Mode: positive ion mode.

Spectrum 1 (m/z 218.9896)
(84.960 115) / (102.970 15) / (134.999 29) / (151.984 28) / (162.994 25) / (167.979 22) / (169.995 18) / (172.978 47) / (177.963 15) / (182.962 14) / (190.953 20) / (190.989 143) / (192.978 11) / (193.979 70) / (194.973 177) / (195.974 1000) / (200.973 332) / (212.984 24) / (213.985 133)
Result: Reads as inorganic or metal-containing ion. Confidence 0.80. Retention time: 0.6 min.

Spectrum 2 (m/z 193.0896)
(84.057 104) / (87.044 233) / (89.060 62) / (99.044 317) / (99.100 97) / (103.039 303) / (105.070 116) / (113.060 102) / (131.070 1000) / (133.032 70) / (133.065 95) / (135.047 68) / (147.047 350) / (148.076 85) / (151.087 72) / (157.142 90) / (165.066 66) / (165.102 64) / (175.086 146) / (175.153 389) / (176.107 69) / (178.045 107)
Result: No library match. No confident formula. Precursor loses C2H6O to 147.047. Fragments with one fitting formula: 131.070 C6H11O3+, 103.039 C4H7O3+, 89.060 C4H9O2+, 87.044 C4H7O2+. Retention time: 0.7 min.

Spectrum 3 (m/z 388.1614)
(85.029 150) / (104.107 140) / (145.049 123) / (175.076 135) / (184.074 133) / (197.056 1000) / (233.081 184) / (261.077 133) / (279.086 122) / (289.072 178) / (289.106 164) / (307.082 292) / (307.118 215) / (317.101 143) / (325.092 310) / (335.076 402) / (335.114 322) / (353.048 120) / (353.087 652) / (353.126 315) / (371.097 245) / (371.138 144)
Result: Ion C17H26NO9+, likely [M+NH4]+ of C17H22O9; structure open. Retention time: 0.8 min.

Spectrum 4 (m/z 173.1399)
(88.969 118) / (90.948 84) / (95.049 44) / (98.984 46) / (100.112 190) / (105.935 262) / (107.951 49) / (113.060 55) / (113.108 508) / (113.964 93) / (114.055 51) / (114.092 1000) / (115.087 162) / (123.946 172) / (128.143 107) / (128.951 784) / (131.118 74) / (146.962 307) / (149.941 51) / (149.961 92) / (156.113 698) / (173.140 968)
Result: Tentatively Acetylagmatine, CC(=O)NCCCCNC(=N)N (C7H16N4O, [M+H]+). Confidence 0.55. Retention time: 0.9 min.
Candidates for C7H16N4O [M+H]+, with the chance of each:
- Acetylagmatine, CC(=O)NCCCCNC(=N)N, p=0.55
- CN(C=O)CCCCNC(=N)N (in silico), p=0.04
- not listed, p=0.41

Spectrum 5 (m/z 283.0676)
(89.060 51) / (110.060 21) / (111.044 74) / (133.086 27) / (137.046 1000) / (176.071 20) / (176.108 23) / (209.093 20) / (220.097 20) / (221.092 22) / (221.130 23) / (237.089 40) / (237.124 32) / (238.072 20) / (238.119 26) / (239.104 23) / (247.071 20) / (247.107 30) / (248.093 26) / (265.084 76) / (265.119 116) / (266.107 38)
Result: Tentative composition C10H11N4O6+. Confidence 0.54. Retention time: 1.0 min.
Candidates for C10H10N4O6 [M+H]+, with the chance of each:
- O=C(O)C1OC(n2cnc3c(=O)[nH]cnc32)C(O)C1O, p=0.20
- not listed, p=0.80

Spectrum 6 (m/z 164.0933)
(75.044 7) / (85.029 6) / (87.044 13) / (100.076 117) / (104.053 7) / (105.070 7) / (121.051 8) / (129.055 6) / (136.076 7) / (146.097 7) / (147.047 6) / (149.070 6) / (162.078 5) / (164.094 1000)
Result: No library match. No confident formula. Fragments with one fitting formula: 136.076 C8H10NO+, 121.051 C5H5N4+, 100.076 C5H10NO+, 87.044 C4H7O2+, 75.044 C3H7O2+. Retention time: 1.1 min.

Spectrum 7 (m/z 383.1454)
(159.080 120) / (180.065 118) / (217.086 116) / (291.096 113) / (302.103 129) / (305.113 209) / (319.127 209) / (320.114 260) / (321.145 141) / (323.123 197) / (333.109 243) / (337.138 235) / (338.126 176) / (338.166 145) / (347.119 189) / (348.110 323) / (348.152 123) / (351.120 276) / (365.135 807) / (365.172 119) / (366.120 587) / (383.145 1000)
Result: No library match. Ranked ion formulas (unconfirmed): C18H27N2O3S2+, score 0.10. Precursor loses H2O to 365.135, CH4O to 351.120, C2H4O2 to 323.123, C8H13NO5 to 180.065. Retention time: 2.6 min.

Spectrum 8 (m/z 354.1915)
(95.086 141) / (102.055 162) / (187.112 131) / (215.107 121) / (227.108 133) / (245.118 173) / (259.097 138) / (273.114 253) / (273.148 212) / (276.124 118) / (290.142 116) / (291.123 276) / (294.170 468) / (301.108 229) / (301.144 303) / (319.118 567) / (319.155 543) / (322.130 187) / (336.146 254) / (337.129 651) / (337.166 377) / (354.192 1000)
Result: Composition C18H28NO6+; not identified further. Confidence 0.97. Retention time: 4.5 min.

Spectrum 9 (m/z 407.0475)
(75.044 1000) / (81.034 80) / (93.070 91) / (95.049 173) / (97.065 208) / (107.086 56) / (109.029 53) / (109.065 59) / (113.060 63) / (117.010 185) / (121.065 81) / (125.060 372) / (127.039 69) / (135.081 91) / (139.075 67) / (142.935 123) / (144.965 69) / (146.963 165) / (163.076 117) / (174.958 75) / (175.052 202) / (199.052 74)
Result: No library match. No confident formula. Fragments with one fitting formula: 125.060 C7H9O2+, 97.065 C6H9O+, 95.049 C6H7O+, 93.070 C7H9+, 75.044 C3H7O2+. Retention time: 4.9 min.

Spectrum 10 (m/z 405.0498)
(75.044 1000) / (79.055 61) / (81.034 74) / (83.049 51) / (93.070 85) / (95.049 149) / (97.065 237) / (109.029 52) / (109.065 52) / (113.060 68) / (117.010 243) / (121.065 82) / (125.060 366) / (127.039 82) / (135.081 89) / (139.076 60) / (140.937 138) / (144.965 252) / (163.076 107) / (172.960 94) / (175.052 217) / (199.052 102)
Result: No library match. No confident formula. Fragments with one fitting formula: 135.081 C9H11O+, 125.060 C7H9O2+, 97.065 C6H9O+, 95.049 C6H7O+, 75.044 C3H7O2+. Retention time: 4.9 min.

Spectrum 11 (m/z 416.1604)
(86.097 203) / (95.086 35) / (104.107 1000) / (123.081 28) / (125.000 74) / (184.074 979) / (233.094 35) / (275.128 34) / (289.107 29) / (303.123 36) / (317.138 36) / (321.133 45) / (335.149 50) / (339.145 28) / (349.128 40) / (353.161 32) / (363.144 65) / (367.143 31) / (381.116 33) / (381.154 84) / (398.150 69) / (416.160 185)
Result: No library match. No confident formula. Fragments with one fitting formula: 104.107 C5H14NO+, 86.097 C5H12N+. Often a marker: 104.107 (choline); isomers are possible. Retention time: 5.2 min.

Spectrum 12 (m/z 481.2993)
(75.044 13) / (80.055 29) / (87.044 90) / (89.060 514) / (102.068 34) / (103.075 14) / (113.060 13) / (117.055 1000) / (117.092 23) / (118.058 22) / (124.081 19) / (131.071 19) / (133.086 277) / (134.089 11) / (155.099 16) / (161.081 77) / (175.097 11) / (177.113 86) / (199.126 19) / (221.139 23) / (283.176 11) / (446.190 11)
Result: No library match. Ranked ion formulas (unconfirmed): C23H45O10+, score 0.13. Fragments with one fitting formula: 161.081 C7H13O4+, 133.086 C6H13O3+, 117.055 C5H9O3+, 89.060 C4H9O2+, 87.044 C4H7O2+. Often a marker: 133.086 (polyethylene glycol unit), 89.060 (polyethylene glycol unit); isomers are possible. Retention time: 5.8 min.

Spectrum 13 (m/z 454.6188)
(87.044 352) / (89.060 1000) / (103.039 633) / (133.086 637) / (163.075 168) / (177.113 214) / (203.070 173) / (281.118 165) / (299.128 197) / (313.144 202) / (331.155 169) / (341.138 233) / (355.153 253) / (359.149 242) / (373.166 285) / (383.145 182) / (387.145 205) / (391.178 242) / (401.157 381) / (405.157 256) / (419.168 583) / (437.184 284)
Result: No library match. No confident formula. Fragments with one fitting formula: 133.086 C6H13O3+, 103.039 C4H7O3+, 89.060 C4H9O2+, 87.044 C4H7O2+. Often a marker: 133.086 (polyethylene glycol unit), 89.060 (polyethylene glycol unit); isomers are possible. Retention time: 5.9 min.

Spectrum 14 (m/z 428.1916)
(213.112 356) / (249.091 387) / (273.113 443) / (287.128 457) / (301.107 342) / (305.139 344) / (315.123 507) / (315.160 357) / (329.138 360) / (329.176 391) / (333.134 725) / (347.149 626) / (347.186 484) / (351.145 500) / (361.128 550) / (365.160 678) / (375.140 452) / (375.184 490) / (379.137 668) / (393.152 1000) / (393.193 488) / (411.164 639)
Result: Ion C20H30NO9+, likely [M+NH4]+ of C20H26O9; structure open. Confidence 0.95. Retention time: 6.2 min.

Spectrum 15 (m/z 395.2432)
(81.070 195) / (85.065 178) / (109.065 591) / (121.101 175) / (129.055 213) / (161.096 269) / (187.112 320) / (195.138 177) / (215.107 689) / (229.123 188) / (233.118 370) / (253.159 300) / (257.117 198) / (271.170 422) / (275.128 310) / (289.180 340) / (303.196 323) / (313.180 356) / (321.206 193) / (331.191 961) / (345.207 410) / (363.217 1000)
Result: Ion C22H35O6+, likely [M+H]+ of C22H34O6; structure open. Confidence 0.86. Retention time: 6.4 min.

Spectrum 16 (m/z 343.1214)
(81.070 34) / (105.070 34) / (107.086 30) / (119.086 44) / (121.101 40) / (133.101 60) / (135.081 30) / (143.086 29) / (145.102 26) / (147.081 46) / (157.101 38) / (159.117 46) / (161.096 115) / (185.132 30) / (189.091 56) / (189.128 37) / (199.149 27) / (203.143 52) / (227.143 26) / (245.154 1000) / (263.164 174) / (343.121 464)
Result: Ion C16H23O6S+, likely [M+H]+ of C16H22O6S; structure open. Confidence 0.71. Retention time: 6.5 min.

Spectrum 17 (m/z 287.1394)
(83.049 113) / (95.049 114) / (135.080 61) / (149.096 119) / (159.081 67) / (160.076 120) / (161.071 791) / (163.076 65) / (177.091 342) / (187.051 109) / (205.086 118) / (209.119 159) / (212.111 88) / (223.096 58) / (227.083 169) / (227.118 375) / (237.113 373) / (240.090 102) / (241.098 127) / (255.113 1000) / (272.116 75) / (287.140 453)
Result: Fragment formulas: 255.113 C15H15N2O2+, 241.098 C14H13N2O2+, 227.118 C14H15N2O+, 177.091 C11H13O2+, 161.071 C9H9N2O+, 160.076 C10H10NO+. Ion C16H19N2O3+, likely [M+H]+ of C16H18N2O3; structure open. Confidence 0.85. Retention time: 6.7 min.

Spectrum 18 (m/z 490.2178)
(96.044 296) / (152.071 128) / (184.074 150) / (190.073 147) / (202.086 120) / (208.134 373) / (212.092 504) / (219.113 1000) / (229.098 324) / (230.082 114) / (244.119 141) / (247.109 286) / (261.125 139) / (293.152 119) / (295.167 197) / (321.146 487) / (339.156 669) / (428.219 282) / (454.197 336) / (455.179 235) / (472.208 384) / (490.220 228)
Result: Ion C24H32N3O8+, likely [M+H]+ of C24H31N3O8; structure open. Confidence 0.84. Retention time: 6.8 min.

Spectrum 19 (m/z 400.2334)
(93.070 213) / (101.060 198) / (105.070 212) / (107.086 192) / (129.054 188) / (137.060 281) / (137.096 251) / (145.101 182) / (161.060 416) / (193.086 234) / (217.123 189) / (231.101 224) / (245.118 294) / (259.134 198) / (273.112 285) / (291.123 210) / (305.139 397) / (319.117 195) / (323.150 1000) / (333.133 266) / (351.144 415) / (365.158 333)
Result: Tentative composition C20H34NO7+. Confidence 0.81. Retention time: 7.5 min.

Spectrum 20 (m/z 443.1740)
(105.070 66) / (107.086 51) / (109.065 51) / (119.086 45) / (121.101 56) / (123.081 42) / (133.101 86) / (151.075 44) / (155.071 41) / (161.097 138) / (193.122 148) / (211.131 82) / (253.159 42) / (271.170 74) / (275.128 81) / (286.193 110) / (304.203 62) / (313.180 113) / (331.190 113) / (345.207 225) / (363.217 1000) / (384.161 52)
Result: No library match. Ranked ion formulas (unconfirmed): C21H31O8S+, score 0.24. Precursor loses SO3 to 363.217. Fragments with one fitting formula: 133.101 C10H13+, 121.101 C9H13+, 109.065 C7H9O+, 107.086 C8H11+, 105.070 C8H9+. Retention time: 7.9 min.

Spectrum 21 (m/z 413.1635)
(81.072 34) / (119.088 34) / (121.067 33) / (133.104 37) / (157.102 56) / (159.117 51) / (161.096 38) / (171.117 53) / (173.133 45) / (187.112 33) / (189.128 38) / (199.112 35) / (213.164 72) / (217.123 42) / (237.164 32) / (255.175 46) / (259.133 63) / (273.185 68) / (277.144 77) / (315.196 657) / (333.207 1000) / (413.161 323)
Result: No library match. Ranked ion formulas (unconfirmed): C20H29O7S+, score 0.66. Top candidate: [M+H]+ of C20H28O7S. Precursor loses SO3 to 333.207. Fragments with one fitting formula: 171.117 C13H15+, 159.117 C12H15+, 157.102 C12H13+. Retention time: 8.2 min.

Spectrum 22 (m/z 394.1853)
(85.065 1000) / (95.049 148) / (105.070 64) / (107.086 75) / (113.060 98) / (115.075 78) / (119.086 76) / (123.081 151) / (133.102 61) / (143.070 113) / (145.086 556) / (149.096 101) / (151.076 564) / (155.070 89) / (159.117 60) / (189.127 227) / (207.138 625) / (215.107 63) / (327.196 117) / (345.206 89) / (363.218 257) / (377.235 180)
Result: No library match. Ranked ion formulas (unconfirmed): C20H28NO7+, score 0.19. Fragments with one fitting formula: 145.086 C7H13O3+, 143.070 C7H11O3+, 123.081 C8H11O+, 95.049 C6H7O+, 85.065 C5H9O+. Retention time: 8.6 min.

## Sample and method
Source given for the study: Ocean Environmental Samples
Acquired on: Q Exactive
Method: Q Exactive
Study: 220420 EcoHABMBARI0421 EnvMetabOrbi
